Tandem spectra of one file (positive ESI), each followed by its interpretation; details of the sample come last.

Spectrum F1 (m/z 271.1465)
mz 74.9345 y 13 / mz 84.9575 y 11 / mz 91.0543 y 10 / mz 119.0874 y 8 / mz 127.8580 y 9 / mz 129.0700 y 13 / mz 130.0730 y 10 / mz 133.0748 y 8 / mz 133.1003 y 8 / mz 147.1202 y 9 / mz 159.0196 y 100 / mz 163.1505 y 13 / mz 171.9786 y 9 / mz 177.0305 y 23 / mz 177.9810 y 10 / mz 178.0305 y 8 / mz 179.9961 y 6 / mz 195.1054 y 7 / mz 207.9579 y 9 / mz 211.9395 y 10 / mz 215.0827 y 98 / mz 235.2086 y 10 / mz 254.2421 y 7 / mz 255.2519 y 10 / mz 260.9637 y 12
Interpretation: Best ion formula, uncertain: C14H24O3P+. Eluted at 218 s.
Ranked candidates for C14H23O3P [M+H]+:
  dibutoxyphosphorylbenzene, CCCCOP(=O)(OCCCC)c1ccccc1 38%
  something else 62%
Peak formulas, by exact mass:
  215.0827: C10H16O3P+ (C4H8 lost)
  159.0196: C6H8O3P+ (C8H16 lost)
  133.1003: C10H13+ (C4H11O3P lost)
  129.0700: C10H9+ (C4H15O3P lost)
  91.0543: C7H7+ (C7H17O3P lost)

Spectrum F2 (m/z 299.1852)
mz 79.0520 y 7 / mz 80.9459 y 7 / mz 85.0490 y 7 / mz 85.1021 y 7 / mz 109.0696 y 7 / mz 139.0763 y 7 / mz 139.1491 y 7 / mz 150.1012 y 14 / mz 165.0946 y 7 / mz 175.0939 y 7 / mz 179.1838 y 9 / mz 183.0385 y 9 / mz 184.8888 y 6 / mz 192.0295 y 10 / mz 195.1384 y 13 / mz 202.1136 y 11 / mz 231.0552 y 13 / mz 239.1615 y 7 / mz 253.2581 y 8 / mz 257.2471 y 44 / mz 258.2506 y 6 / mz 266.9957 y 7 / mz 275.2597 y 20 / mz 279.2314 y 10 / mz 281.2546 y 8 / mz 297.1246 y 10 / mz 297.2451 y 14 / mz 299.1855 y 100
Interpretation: Best ion formula, uncertain: C16H27O5+. A better scan would help confirm this. Eluted at 219 s.

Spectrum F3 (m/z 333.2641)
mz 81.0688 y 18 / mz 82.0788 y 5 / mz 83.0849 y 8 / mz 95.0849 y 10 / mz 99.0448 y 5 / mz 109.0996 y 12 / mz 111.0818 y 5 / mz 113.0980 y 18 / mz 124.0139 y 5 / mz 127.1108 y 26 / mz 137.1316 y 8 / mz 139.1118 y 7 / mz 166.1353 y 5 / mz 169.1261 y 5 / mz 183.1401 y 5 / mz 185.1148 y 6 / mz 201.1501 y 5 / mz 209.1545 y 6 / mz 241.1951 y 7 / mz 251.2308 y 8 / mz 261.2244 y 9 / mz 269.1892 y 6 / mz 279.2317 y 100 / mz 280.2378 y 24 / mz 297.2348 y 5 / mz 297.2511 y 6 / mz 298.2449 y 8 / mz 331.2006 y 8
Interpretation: Best ion formula, uncertain: C18H37O5+. Eluted at 222 s.
Ranked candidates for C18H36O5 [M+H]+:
  Isophloionolic acid, O=C(O)CCCCCCCC(O)C(O)CCCCCCCCO 15%
  9,10,12-trihydroxyoctadecanoic acid, CCCCCCC(O)CC(O)C(O)CCCCCCCC(=O)O 5%
  9,10,13-trihydroxystearic acid, CCCCCC(O)CCC(O)C(O)CCCCCCCC(=O)O 4%
  something else 76%
Peak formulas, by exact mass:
  279.2317: C18H31O2+ (3 H2O lost)
  139.1118: C9H15O+ (C9H22O4 lost)
  137.1316: C10H17+ (C8H20O5 lost)
  127.1108: C8H15O+
  99.0448: C5H7O2+
  95.0849: C7H11+
  83.0849: C6H11+
  81.0688: C6H9+

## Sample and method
Mass spectrometer: maXis
Run type: blank
Data set: AMG 500 09202016
